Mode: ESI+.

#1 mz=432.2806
81.0702	255	C6H9+
88.0218	224
93.0701	118	C7H9+
95.0857	240	C7H11+
107.0859	180	C8H11+
109.1015	206	C8H13+
121.1017	173	C9H13+
133.1018	115	C10H13+
134.0276	594
135.1174	156	C10H15+
145.1018	194	C11H13+
147.1173	285	C11H15+
149.1330	164	C11H17+
159.1172	351	C12H15+
161.1328	205	C12H17+
173.1332	203	C13H17+
175.1486	120	C13H19+
199.1491	120	C15H19+
213.1644	131	C16H21+
309.1242	126
337.2537	251
355.2637	999
356.2674	276
373.2743	419
374.2776	124
391.2849	138
414.3030	135
432.2807	308	C18H42NO10+ (precursor)
Call: Tentative composition C18H42NO10+. This spectrum alone may not be enough to confirm it. (p = 0.59). RT = 243 s.
Possible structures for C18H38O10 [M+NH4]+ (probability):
- Nonaethylene glycol, OCCOCCOCCOCCOCCOCCOCCOCCOCCO (35%)
- something else (65%)

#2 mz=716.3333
70.0655	164	C4H8N+
72.0811	50	C4H10N+
86.0967	258	C5H12N+
91.9128	89
110.0716	45	C5H8N3+
124.0760	55	C7H10NO+
126.0223	34
134.0969	279	C9H12N+
136.1126	145	C9H14N+
148.0764	58	C9H10NO+
162.0916	161	C10H12NO+
164.0704	37
205.1340	139	C12H17N2O+
233.0952	32
243.1496	992	C15H19N2O+
244.1526	59
285.0908	164
285.1602	941
286.1632	132
287.1063	946
288.1096	40
301.1557	40
317.1497	95
330.2175	97	C19H28N3O2+
394.1440	32
410.1754	999	C19H28N3O5S+
411.1792	200
612.3900	32
Call: Tentative composition C35H50N5O9S+. This ion alone may not settle the call. (p = 0.80). RT = 181 s

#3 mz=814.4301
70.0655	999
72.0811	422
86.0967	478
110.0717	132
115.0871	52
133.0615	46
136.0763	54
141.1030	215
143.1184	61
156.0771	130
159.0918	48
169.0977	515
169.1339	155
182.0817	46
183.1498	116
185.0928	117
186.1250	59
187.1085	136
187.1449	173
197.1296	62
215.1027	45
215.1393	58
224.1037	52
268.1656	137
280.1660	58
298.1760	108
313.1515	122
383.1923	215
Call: Low-mass fragments fit 169.1339 C9H17N2O+, 169.0977 C8H13N2O2+, 156.0771 C6H10N3O2+, 143.1184 C7H15N2O+, 141.1030 C7H13N2O+, 136.0763 C8H10NO+, 115.0871 C5H11N2O+, 110.0717 C5H8N3+, 86.0967 C5H12N+, 72.0811 C4H10N+, 70.0655 C4H8N+. RT = 139 s

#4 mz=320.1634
56.0500	61	C3H6N+
70.0655	421	C4H8N+
72.0811	146	C4H10N+
84.0447	38
84.0809	78	C5H10N+
86.0966	999	C5H12N+
87.1000	61
102.0552	68	C4H8NO2+
104.0530	142
110.0716	129	C5H8N3+
113.0712	213	C5H9N2O+
116.0709	123	C5H10NO2+
120.0812	102	C8H10N+
127.0871	323	C6H11N2O+
129.1026	58	C6H13N2O+
132.1026	39
133.0323	168
136.0762	35
143.1184	689	C7H15N2O+
144.1220	52
150.0587	320
155.0817	143	C7H11N2O2+
156.0771	91	C6H10N3O2+
161.0746	69
171.1131	109	C8H15N2O2+
263.1400	52	C14H19N2O3+ (C2H3NO lost)
285.1237	99	C16H17N2O3+ (H2O + NH3 lost)
303.1342	59	C16H19N2O4+ (NH3 lost)
Call: Tentative composition C16H22N3O4+. (p = 0.72). RT = 113 s.
Possible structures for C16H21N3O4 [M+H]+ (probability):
- Pro-Gly-Phe, O=C(CNC(=O)C1CCCN1)NC(Cc1ccccc1)C(=O)O (13%)
- Phe-Pro-Gly, NC(Cc1ccccc1)C(=O)N1CCCC1C(=O)NCC(=O)O (8%)
- Gly-Pro-Phe, NCC(=O)N1CCCC1C(=O)NC(Cc1ccccc1)C(=O)O (6%)
- something else (73%)

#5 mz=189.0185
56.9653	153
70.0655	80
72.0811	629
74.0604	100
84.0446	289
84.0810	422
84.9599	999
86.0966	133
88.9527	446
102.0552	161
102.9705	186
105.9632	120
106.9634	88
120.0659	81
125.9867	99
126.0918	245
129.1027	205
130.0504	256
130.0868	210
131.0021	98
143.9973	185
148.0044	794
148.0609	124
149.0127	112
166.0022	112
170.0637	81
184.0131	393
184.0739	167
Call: Likely calcium adduct ion: CaC4H9N2O4+. (p = 0.54). RT = 18 s

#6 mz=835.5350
81.0707	112	C6H9+
95.0864	124	C7H11+
105.0709	114	C8H9+
109.1015	69	C8H13+
133.1017	112	C10H13+
135.1174	89	C10H15+
145.1017	97	C11H13+
147.1173	126	C11H15+
159.1170	327	C12H15+
161.1327	155	C12H17+
173.1330	118	C13H17+
199.1490	74	C15H19+
337.2531	177	C24H33O+
338.2565	72
355.2637	903	C24H35O2+
356.2670	363
373.2743	679	C24H37O3+
374.2776	280
391.2849	363	C24H39O4+
392.2884	138
427.2454	82	C24H36NaO5+
429.2323	96
429.2614	999	C24H38NaO5+
430.2645	89
431.2773	230	C24H40NaO5+
447.2425	231
632.4134	337
632.9148	222
Call: Tentative composition C48H76NaO10+. Class: Steroids and steroid derivatives. (p = 0.78). RT = 238 s

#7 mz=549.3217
70.0656	152	C4H8N+
72.0811	71	C4H10N+
86.0966	255	C5H12N+
120.0812	82	C8H10N+
126.0225	734	C2H8NO3S+
157.1015	70	C12H13+
157.1336	68	C8H17N2O+
159.1169	41	C12H15+
197.1335	102	C15H17+
199.1488	98	C15H19+
208.0644	477	C7H14NO4S+
211.1488	71	C16H19+
225.1642	73	C17H21+
227.1434	117	C16H19O+
235.1483	82
241.1595	71	C17H21O+
253.1591	91
317.2270	195	C16H33N2O2S+
318.2306	84
335.2372	780
336.2410	246
460.2522	730	C26H38NO4S+ (H11NO4 lost)
461.2560	277
478.2629	999	C26H40NO5S+ (H9NO3 lost)
479.2656	396
480.2648	75
496.2728	155	C26H42NO6S+ (2 H2O + NH3 lost)
514.2859	72	C26H44NO7S+ (H2O + NH3 lost)
Call: C26H49N2O8S+; most likely C26H45NO8S as [M+NH4]+. No structure assigned. Class: Steroids and steroid derivatives. A better scan would help confirm this. (p = 0.79). RT = 188 s

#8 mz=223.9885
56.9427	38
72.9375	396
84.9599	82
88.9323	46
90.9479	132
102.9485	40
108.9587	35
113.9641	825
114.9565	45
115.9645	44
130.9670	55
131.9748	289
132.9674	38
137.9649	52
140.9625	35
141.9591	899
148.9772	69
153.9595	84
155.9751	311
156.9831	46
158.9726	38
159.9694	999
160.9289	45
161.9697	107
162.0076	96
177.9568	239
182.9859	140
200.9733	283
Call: Likely inorganic or metal-containing ion. (p = 0.80). RT = 540 s

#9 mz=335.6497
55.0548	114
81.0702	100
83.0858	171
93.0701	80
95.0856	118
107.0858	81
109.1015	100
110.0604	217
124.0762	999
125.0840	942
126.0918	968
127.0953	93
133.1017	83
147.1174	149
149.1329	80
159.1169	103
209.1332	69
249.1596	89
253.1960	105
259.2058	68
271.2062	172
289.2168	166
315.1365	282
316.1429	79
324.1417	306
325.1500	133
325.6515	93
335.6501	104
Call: Low-mass fragments fit 133.1017 C10H13+, 126.0918 C7H12NO+, 124.0762 C7H10NO+, 110.0604 C6H8NO+, 109.1015 C8H13+, 107.0858 C8H11+, 95.0856 C7H11+, 93.0701 C7H9+, 83.0858 C6H11+, 81.0702 C6H9+, 55.0548 C4H7+. RT = 195 s

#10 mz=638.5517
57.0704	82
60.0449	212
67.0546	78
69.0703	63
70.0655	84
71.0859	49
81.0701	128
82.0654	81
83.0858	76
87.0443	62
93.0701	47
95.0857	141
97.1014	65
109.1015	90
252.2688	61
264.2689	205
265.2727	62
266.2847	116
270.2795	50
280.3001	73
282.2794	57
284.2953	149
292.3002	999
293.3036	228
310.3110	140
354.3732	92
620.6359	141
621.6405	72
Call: Formula candidates: C42H72NO3+ 0.64. If C42H72NO3+: peaks explained: 354.3732 C23H48NO+, 310.3110 C20H40NO+, 292.3002 C20H38N+, 284.2953 C18H38NO+, 282.2794 C18H36NO+, 280.3001 C19H38N+, 270.2795 C17H36NO+, 266.2847 C18H36N+, 264.2689 C18H34N+, 252.2688 C17H34N+, 109.1015 C8H13+, 97.1014 C7H13+, 95.0857 C7H11+, 93.0701 C7H9+, 87.0443 C4H7O2+, 83.0858 C6H11+, 82.0654 C5H8N+, 81.0701 C6H9+, 71.0859 C5H11+, 70.0655 C4H8N+, 69.0703 C5H9+, 67.0546 C5H7+, 60.0449 C2H6NO+, 57.0704 C4H9+. RT = 426 s

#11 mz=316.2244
55.0548	29
70.0655	140	C4H8N+
72.0811	999	C4H10N+
73.0845	47
84.0810	28
85.0286	37
86.0966	473	C5H12N+
87.0999	27
116.0710	136	C5H10NO2+
118.0866	27
120.0812	24
137.0604	23
157.0974	23
171.1496	620	C9H19N2O+
172.1529	59
173.1290	79	C8H17N2O2+
199.1450	241	C10H19N2O2+
199.1813	121	C11H23N2O+
200.1487	27
200.1851	20
201.1241	24
203.1397	45	C9H19N2O3+
216.1232	32
217.1550	61	C10H21N2O3+ (C5H9NO lost)
227.1755	41	C12H23N2O2+ (C3H7NO2 lost)
Call: [M+H]+ of C15H29N3O4; probably CC(C)C(N)C(=O)NC(C(=O)NC(C(=O)O)C(C)C)C(C)C or a near isomer. (p = 0.70). RT = 95 s.
Possible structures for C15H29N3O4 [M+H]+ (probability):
- CC(C)C(N)C(=O)NC(C(=O)NC(C(=O)O)C(C)C)C(C)C (70%)
- something else (30%)

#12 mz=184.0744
60.0813	94	C3H10N+
70.0655	12
71.0734	17
72.9375	25
84.0445	19
86.0966	519	C5H12N+ (H3PO4 lost)
87.1001	21
98.0602	22	C5H8NO+ (H7O3P lost)
98.9843	24	H4O4P+ (C5H11N lost)
104.1072	16
113.9639	44
114.9567	45
114.9645	17
115.9644	23
116.9724	34
117.9801	13
121.9666	27
124.0762	18
125.0003	359	C2H6O4P+ (C3H9N lost)
126.0554	50
131.9749	15
132.9674	28
141.9838	17
142.0504	21
144.0661	40
144.9828	12
161.9697	14
184.0740	999	C5H15NO4P+ (precursor)
Call: Tentatively Phosphocholine, C[N+](C)(C)CCOP(=O)([O-])O (C5H15NO4P, [M]+). A better scan would help confirm this. (p = 0.58). RT = 304 s.
Possible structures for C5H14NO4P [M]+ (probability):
- Phosphocholine, C[N+](C)(C)CCOP(=O)([O-])O (58%)
- something else (42%)

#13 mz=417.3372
67.0546	135	C5H7+
81.0701	296	C6H9+
93.0701	150	C7H9+
95.0857	246	C7H11+
105.0702	158	C8H9+
107.0858	302	C8H11+
109.1015	301	C8H13+
119.0860	157	C9H11+
121.1016	156	C9H13+
133.1017	193	C10H13+
135.1174	135	C10H15+
145.1017	318	C11H13+
147.1173	194	C11H15+
159.1171	274	C12H15+
161.1326	172	C12H17+
173.1330	157	C13H17+
185.1331	132	C14H17+
199.1489	177	C15H19+
213.1644	189	C16H21+
227.1796	183	C17H23+
241.1955	130	C18H25+
253.1954	156
255.2110	223	C19H27+
381.3158	544	C27H41O+ (2 H2O lost)
382.3193	158
399.3262	999	C27H43O2+ (H2O lost)
400.3296	319
417.3373	263	C27H45O3+ (precursor)
Call: C27H45O3+; most likely C27H48O5 as [M+H-2H2O]+. No structure assigned. Class: Steroids and steroid derivatives. (p = 0.89). RT = 223 s.
Possible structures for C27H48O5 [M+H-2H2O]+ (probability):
- CC(CO)CC(O)CC(C)C1CCC2C3C(O)CC4CC(O)CCC4(C)C3CC(O)C12C (6%)
- Latimerol, CC(CCCC(CO)CO)C1CCC2C3C(O)CC4CC(O)CCC4(C)C3CC(O)C12C (5%)
- 5beta-Bufol, CC(CCCC(C)(O)CO)C1CCC2C3C(O)CC4CC(O)CCC4(C)C3CC(O)C12C (4%)
- something else (85%)

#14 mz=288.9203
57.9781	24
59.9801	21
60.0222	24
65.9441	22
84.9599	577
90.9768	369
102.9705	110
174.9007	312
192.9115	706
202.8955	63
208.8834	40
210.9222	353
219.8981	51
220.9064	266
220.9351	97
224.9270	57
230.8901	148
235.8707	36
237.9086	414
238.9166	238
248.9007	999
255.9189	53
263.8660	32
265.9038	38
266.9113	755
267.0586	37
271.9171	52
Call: Likely inorganic or metal-containing ion. (p = 0.80). RT = 495 s

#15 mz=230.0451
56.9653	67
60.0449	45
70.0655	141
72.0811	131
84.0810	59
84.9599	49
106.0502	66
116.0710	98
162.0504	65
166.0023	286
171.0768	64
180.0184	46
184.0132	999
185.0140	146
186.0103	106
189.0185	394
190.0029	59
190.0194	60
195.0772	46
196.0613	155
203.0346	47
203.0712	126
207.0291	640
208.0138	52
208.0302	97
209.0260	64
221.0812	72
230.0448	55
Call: Low-mass fragments fit 106.0502 C3H8NO3+. RT = 17 s

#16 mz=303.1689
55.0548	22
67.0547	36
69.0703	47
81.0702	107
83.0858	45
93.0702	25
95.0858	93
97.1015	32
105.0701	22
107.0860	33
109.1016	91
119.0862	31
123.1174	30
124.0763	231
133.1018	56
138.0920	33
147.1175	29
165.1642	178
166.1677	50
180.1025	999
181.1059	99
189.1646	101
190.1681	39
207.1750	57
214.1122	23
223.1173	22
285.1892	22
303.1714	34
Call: Low-mass fragments fit 165.1642 C12H21+, 133.1018 C10H13+, 124.0763 C7H10NO+, 109.1016 C8H13+, 95.0858 C7H11+, 81.0702 C6H9+. RT = 270 s

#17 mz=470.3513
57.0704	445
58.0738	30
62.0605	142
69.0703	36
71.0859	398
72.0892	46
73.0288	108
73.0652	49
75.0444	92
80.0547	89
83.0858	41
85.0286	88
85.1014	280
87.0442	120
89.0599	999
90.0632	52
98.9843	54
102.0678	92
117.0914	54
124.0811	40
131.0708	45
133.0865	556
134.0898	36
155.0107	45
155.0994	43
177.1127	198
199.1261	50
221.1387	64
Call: Low-mass fragments fit 133.0865 C6H13O3+, 117.0914 C6H13O2+, 89.0599 C4H9O2+, 87.0442 C4H7O2+, 85.1014 C6H13+, 85.0286 C4H5O2+, 75.0444 C3H7O2+, 73.0288 C3H5O2+, 71.0859 C5H11+, 62.0605 C2H8NO+, 57.0704 C4H9+. RT = 325 s

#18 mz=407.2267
70.0655	331	C4H8N+
72.0812	334	C4H10N+
74.0603	87	C3H8NO+
84.0446	84	C4H6NO+
84.0810	148	C5H10N+
86.0966	537	C5H12N+
87.0555	63	C3H7N2O+
88.0394	71	C3H6NO2+
102.0551	70	C4H8NO2+
110.0716	186	C5H8N3+
120.0813	174	C8H10N+
122.0716	97	C6H8N3+
129.1027	142	C6H13N2O+
130.0503	75	C5H8NO3+
130.0655	70	C9H8N+
136.0764	261	C8H10NO+
138.0529	136	C5H9NNaO2+
147.0768	122	C5H11N2O3+
159.0918	109	C10H11N2+
186.1243	37	C8H16N3O2+
187.1450	96	C9H19N2O2+
211.1059	222	C8H16N2NaO3+
237.1220	36	C10H18N2NaO3+
308.1586	661	C13H23N3NaO4+ (C5H9NO lost)
309.1617	76
353.2474	85
355.2639	92
407.2269	999	C18H32N4NaO5+ (precursor)
Call: C18H32N4NaO5+; most likely C18H32N4O5 as [M+Na]+. No structure assigned. Class: Polypeptides. This ion alone may not settle the call. (p = 0.87). RT = 100 s

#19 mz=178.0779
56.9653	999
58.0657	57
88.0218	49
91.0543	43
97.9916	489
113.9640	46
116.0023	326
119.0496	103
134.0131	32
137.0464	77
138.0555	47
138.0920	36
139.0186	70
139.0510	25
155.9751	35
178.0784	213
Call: No confident match or formula. RT = 227 s

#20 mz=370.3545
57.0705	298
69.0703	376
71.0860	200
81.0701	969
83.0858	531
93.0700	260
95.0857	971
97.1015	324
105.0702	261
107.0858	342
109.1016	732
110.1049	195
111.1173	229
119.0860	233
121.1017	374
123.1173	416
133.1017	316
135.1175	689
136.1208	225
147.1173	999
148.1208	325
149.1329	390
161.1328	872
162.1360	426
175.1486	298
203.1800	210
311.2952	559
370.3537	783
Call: Tentative composition C27H45+. The selected precursor is its M+1 isotope peak. (p = 0.89). RT = 447 s

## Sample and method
Organism: Mus musculus
Instrument: Q-Exactive
Preparation in this study: Fecal pellets extracted in 50:50 methanol-water, dried, resuspended; Vanquish UPLC with C18 Kinetex column, Q Exactive, water/acetonitrile with 0.1% formic acid.
Material: feces
Study: assorted dataset
Repository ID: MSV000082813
